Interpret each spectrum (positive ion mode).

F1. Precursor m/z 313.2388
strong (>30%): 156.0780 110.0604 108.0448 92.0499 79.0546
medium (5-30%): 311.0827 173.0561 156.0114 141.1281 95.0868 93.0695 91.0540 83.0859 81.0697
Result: Ion C18H33O4+, likely [M+H]+ of C18H32O4; structure open. Much of the strong signal is not assigned to this ion. RT = 183 s

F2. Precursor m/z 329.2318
strong (>30%): 163.1099 131.0847 [C10H11+] 129.0708 [C10H9+] 107.0862 [C8H11+] 105.0690 [C8H9+] 95.0853 [C7H11+] 93.0692 [C7H9+] 91.0533 [C7H7+] 83.0880 83.0491 [C5H7O+] 81.0701 [C6H9+] 81.0347 [C5H5O+] 79.0519
medium (5-30%): 95.0477
Result: Composition C18H33O5+; not identified further. A better scan would help confirm this. (p = 0.96). RT = 183 s

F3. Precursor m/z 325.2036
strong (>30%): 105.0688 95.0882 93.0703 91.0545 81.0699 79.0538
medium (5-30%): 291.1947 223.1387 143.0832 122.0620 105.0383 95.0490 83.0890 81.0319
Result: Small ions: 93.0703 C7H9+, 91.0545 C7H7+, 81.0699 C6H9+. RT = 186 s

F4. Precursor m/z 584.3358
strong (>30%): 184.0749 125.0005 [C2H6O4P+] 104.1079 [C5H14NO+] 86.0964 [C5H12N+]
medium (5-30%): 582.3222 566.3238 [C30H49NO7P+ loss of H2O] 185.0779
weak (<5%): 143.0129 98.9833 [H4O4P+] 93.0712 91.0554 [C7H7+] 87.1004 81.0702
Result: Tentatively the lipid LPC 22:6;O (C30H50NO8P, [M+H]+). (p = 0.58). RT = 187 s

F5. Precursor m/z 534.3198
strong (>30%): 184.0743 [C5H15NO4P+] 125.0000 [C2H6O4P+] 104.1074 [C5H14NO+] 86.0964 [C5H12N+]
medium (5-30%): 534.3188 [C26H49NO8P+ (precursor)] 185.0776 98.9850 [H4O4P+]
weak (<5%): 520.3385 518.3231 258.1136 166.0622 105.1124 87.0991 81.0698
Result: Probably PC 18:2, C26H48NO8P, as [M+H]+. (p = 0.70). RT = 188 s

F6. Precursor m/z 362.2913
strong (>30%): 117.0693 [C9H9+] 109.1014 [C8H13+] 107.0487 [C7H7O+] 105.0702 [C8H9+] 97.1009 [C7H13+] 93.0714 91.0529 85.0282 [C4H5O2+] 83.0837 81.0700 [C6H9+] 79.0542 [C6H7+]
medium (5-30%): 277.2216 129.0721 81.0332 [C5H5O+]
Result: Probably FA 18:1;O3 methyl ester, C19H36O5, as [M+NH4]+. (p = 0.73). RT = 189 s

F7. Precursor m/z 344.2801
strong (>30%): 344.2749 105.0692 [C8H9+] 85.0284 [C4H5O2+]
medium (5-30%): 129.0719 125.0974 [C8H13O+] 117.0738 107.0502 [C7H7O+] 95.0832 95.0485 [C6H7O+] 93.0709 [C7H9+] 91.0555 [C7H7+] 83.0856 [C6H11+] 81.0690 [C6H9+] 79.0545 [C6H7+]
Result: Tentative composition C19H38NO4+. (p = 0.66). RT = 189 s

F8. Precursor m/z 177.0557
strong (>30%): 149.0237 [C8H5O3+ loss of C2H4] 121.0318
medium (5-30%): 150.0292 111.0460
weak (<5%): 167.0330 132.0929 122.0442 107.0851 105.0625 95.0486 95.0106 93.0326 [C6H5O+ loss of C4H4O2] 91.0520 79.0533
Result: Ion C10H9O3+, likely [M+H]+ of C10H8O3; structure open. A better scan would help confirm this. (p = 0.80). RT = 191 s.
Candidates, with the chance of each: Monoethyl phthalate, CCOC(=O)c1ccccc1C(=O)O as [M+H-H2O]+ 8%; 1a-methyl-7aH-oxireno[2,3-b]chromen-7-one, CC12Oc3ccccc3C(=O)C1O2 as [M+H]+ 8%; something else 84%

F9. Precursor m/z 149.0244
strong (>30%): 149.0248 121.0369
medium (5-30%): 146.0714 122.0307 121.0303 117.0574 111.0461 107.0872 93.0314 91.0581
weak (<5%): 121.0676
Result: Composition C8H5O3+; not identified further. A better scan would help confirm this. RT = 191 s

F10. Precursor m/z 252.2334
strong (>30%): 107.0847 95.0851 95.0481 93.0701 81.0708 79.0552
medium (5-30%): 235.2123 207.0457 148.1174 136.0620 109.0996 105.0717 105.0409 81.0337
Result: Composition C16H30NO+; not identified further. Much of the strong signal is not assigned to this ion. RT = 194 s

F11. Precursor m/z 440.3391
strong (>30%): 85.0288 [C4H5O2+]
medium (5-30%): 440.3346 [C25H46NO5+ (precursor)] 105.0463 93.0706 [C7H9+] 86.0315 84.0799 [C5H10N+]
weak (<5%): 163.0233 157.0506 123.0534 117.0708 107.0835 105.0695 95.0860 [C7H11+] 79.0561
Result: Ion C25H46NO5+, likely [M+H]+ of C25H45NO5; structure open. (p = 0.79). RT = 197 s

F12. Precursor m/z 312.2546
strong (>30%): 295.2326 277.2146 [C18H29O2+ loss of H2O + NH3] 179.1448 108.0447 105.0695 [C8H9+] 91.0536 [C7H7+] 81.0708 [C6H9+] 79.0544 [C6H7+]
medium (5-30%): 156.0769 119.0875 109.1016 [C8H13+] 95.0869 [C7H11+] 95.0500 [C6H7O+] 81.0329 [C5H5O+]
Result: Tentative composition C18H34NO3+. A better scan would help confirm this. (p = 0.88). RT = 200 s

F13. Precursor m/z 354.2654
strong (>30%): 295.2480 294.2411 [C18H32NO2+ loss of C2H4O2] 276.2324 [C18H30NO+ loss of C2H6O3] 117.0713 [C9H9+] 107.0502 [C7H7O+] 105.0702 [C8H9+] 95.0853 [C7H11+] 95.0499 [C6H7O+] 93.0710 [C7H9+] 91.0552 [C7H7+] 82.0656 [C5H8N+] 81.0713 79.0556 [C6H7+]
medium (5-30%): 100.1141
Result: Ion C20H36NO4+, likely [M+H]+ of C20H35NO4; structure open. (p = 0.70). RT = 200 s

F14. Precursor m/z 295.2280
strong (>30%): 277.2176 [C18H29O2+ loss of H2O] 105.0705 [C8H9+] 95.0850 [C7H11+] 93.0695 [C7H9+] 91.0545 [C7H7+] 83.0493 [C5H7O+] 81.0697 [C6H9+] 79.0541 [C6H7+]
medium (5-30%): 163.1113 [C11H15O+] 151.1131 [C10H15O+] 105.0459 95.0487 [C6H7O+] 83.0853 [C6H11+] 81.0338 [C5H5O+]
Result: Composition C18H31O3+; not identified further. A better scan would help confirm this. (p = 0.98). RT = 200 s

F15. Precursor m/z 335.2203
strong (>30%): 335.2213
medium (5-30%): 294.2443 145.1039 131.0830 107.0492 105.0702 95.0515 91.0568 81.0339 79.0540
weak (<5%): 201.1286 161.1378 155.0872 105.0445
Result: Tentative composition C20H31O4+. RT = 203 s

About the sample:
Organism or sample type: Mus musculus
Acquired on: maXis
Preparation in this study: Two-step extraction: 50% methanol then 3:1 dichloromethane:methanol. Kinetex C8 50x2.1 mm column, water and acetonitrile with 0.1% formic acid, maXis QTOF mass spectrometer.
Material: heart tissue
Health: uninfected control
Dataset: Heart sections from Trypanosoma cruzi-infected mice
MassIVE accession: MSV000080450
